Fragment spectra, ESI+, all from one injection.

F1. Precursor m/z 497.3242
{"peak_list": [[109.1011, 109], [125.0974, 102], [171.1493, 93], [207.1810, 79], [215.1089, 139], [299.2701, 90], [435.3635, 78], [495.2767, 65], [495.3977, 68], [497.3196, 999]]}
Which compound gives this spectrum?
Best ion formula, uncertain: C29H46NaO5+. This ion alone may not settle the call. RT 8.8 min.

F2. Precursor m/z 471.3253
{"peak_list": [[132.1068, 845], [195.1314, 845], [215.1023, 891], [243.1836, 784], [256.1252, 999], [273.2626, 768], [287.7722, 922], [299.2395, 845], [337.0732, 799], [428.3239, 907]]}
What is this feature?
Mass differences fit HNCO to 428.3239. RT 8.7 min.

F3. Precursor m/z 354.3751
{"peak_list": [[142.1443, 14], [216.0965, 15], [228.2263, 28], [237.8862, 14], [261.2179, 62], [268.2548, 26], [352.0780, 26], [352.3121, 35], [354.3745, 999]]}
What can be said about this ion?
Best ion formula, uncertain: C23H48NO+. This scan alone may not settle the call. RT 9.2 min.

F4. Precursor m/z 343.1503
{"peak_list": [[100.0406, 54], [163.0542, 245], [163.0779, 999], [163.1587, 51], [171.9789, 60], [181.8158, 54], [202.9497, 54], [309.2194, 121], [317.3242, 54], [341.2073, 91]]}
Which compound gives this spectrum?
Best ion formula, uncertain: C20H23O5+. This scan alone may not settle the call. Much of the strong signal is not assigned to this ion. RT 8.8 min.

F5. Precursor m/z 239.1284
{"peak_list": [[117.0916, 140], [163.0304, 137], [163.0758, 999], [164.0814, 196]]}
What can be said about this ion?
Likely formula C13H18O4 ([M+H]+, ion C13H19O4+). Class: Benzene and substituted derivatives. This scan alone may not settle the call. RT 9.0 min.
Possible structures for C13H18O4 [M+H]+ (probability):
- 1-(2-hydroxypropoxy)propan-2-yl benzoate, CC(O)COCC(C)OC(=O)c1ccccc1, p=0.29
- 3-(3-hydroxypropoxy)propyl benzoate, O=C(OCCCOCCCO)c1ccccc1, p=0.10
- 2-(2-hydroxypropoxy)propyl benzoate, CC(O)COC(C)COC(=O)c1ccccc1, p=0.05
- 1-(1-hydroxypropan-2-yloxy)propan-2-yl benzoate, CC(CO)OCC(C)OC(=O)c1ccccc1, p=0.05
- 2-(1-hydroxypropan-2-yloxy)propyl benzoate, CC(CO)OC(C)COC(=O)c1ccccc1, p=0.03
- not listed, p=0.48
Fragment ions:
- 117.0916 C6H13O2+ loss of C7H6O2
- 163.0758 C10H11O2+ loss of C3H8O2

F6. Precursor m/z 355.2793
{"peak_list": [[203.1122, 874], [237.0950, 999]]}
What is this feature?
Best ion formula, uncertain: C21H39O4+. This scan alone may not settle the call. RT 9.2 min.

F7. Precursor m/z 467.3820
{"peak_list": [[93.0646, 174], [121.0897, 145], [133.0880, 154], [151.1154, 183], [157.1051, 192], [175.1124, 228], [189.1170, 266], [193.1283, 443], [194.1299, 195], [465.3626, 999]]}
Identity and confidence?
Ion formula C30H52NaO2+; adduct and structure open. This ion alone may not settle the call. Much of the strong signal is not assigned to this ion. RT 8.7 min.

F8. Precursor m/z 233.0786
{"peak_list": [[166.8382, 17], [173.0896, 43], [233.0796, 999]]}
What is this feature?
Ion formula C11H14NaO4+; adduct and structure open. This ion alone may not settle the call. RT 9.2 min.

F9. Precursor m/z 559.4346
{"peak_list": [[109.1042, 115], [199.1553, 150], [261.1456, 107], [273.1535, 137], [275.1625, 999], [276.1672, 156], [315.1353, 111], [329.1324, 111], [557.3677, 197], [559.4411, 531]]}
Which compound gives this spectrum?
Best ion formula, uncertain: C35H59O5+. This scan alone may not settle the call. RT 9.2 min.

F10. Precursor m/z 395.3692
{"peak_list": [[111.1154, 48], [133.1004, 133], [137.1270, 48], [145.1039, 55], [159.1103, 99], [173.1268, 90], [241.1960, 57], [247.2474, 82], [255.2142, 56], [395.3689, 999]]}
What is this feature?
Best ion formula, uncertain: C29H47+. This scan alone may not settle the call. RT 9.2 min.

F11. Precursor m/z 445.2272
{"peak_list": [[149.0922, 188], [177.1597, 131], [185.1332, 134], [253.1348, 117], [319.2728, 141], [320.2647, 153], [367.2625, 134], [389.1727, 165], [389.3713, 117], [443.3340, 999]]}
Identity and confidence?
Unassigned. RT 8.8 min.

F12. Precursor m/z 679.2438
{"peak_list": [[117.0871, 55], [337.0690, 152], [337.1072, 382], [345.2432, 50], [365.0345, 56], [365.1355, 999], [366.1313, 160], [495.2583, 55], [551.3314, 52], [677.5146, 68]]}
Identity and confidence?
Best ion formula, uncertain: C35H35N8O5S+. RT 9.0 min.
Possible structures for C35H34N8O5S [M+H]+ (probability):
- [C-]#[N+]C(=Cc1cc2c(s1)-c1ccc(N(C)CCOC(=O)NCc3ccc(COc4nc(N)nc5nc[nH]c45)cc3)cc1C2(C)C)C(=O)OC, p=0.29
- COC(=O)C(C#N)=Cc1cc2c(s1)-c1ccc(N(C)CCOC(=O)NCc3ccc(COc4nc(N)nc5nc[nH]c45)cc3)cc1C2(C)C, p=0.10
- not listed, p=0.61

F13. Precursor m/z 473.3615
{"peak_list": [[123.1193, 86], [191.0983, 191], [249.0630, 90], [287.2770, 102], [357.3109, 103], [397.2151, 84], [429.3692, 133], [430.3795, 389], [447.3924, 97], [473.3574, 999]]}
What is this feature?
Best ion formula, uncertain: C30H49O4+. This scan alone may not settle the call. RT 8.8 min.

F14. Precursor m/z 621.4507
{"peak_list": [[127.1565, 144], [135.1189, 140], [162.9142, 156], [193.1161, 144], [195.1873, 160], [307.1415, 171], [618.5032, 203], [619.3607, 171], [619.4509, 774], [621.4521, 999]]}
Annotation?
Best ion formula, uncertain: C38H62NaO5+. This ion alone may not settle the call. Much of the strong signal is not assigned to this ion. RT 9.2 min.

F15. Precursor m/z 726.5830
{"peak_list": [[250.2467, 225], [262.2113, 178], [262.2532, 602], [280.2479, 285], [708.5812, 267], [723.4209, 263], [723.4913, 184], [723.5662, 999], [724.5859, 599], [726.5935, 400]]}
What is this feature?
Best ion formula, uncertain: C42H80NO8+. RT 9.2 min.

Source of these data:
Organism: Homo sapiens
Mass spectrometer: maXis
Material: skin swab
Method: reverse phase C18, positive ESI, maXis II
Treatment: decomposition of donor body outdoors
Clinical group: deceased
Extract: 80% methanol
Study: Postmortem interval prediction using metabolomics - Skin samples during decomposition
